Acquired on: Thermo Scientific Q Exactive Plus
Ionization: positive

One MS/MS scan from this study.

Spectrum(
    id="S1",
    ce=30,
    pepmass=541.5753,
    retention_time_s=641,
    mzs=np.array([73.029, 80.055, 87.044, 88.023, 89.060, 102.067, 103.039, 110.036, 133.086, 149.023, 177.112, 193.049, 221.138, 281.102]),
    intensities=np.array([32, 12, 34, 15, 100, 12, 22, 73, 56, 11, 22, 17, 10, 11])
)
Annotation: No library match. No formula scored well. Fragments with one fitting formula: 103.039 C4H7O3+, 89.060 C4H9O2+, 87.044 C4H7O2+, 73.029 C3H5O2+. Possible markers: 89.060 (polyethylene glycol unit). The spectrum may be mixed.
